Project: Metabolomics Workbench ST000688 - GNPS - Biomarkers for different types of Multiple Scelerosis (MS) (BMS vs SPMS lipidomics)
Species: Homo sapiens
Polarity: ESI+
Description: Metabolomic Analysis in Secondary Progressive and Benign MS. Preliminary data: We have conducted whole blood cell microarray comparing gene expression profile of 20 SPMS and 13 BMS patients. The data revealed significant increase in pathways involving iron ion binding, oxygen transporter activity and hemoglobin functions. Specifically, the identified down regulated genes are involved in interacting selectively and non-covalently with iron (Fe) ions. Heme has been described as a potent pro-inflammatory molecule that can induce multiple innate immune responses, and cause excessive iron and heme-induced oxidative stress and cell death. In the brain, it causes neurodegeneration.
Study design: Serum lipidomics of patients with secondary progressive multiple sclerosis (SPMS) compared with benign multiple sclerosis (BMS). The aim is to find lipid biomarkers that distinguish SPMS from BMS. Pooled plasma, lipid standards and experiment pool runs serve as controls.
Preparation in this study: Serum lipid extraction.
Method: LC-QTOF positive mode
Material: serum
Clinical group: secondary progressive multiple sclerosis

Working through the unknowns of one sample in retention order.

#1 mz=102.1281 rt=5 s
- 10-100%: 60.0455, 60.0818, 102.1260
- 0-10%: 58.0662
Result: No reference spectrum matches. Formula: undetermined. Neutral losses: C3H6 to 60.0818. Fragments with one fitting formula: 60.0818 C3H10N+, 58.0662 C3H8N+.

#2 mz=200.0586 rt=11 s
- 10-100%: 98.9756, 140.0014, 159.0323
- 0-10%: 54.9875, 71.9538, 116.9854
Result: Probably not a sample metabolite as such: calcium adduct ion, CaC7H14NO3+.

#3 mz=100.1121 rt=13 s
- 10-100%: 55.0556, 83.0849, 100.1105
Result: Ion formula C6H14N+; adduct and structure open.

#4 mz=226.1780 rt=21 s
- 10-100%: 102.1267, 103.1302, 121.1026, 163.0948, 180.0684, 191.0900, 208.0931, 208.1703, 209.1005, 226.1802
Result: Tentative composition C13H24NO2+. A better scan would help confirm this. Some main peaks are unassigned, so the spectrum may be mixed.

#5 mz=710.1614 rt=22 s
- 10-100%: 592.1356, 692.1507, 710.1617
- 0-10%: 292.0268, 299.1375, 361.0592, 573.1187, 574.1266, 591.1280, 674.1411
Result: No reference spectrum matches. Candidate ion formulas, none certain: C23H36NO24+ (score 0.59, explains 94%). Top candidate: [M+H]+ of C23H35NO24. If C23H36NO24+: peaks explained: 692.1507 C23H34NO23+, 674.1411 C23H32NO22+, 592.1356 C19H30NO20+, 574.1266 C19H28NO19+, 361.0592 C10H17O14+. Neutral losses: H2O to 692.1507, 2 H2O to 674.1411.

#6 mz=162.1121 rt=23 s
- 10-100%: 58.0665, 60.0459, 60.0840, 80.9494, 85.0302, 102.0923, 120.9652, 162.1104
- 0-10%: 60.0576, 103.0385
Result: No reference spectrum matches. Formula: undetermined. Neutral losses: C3H9N to 103.0385, C2H4O2 to 102.0923. Fragments with one fitting formula: 103.0385 C4H7O3+, 102.0923 C5H12NO+.

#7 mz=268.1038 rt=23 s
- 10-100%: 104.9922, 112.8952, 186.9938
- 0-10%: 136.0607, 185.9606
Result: Tentative composition C10H14N5O4+. The call may need more than this one scan. Some main peaks are unassigned, so the spectrum may be mixed.

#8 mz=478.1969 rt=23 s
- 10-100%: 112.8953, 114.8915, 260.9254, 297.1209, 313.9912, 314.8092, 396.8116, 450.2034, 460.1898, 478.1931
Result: Tentative composition C26H28N3O6+.
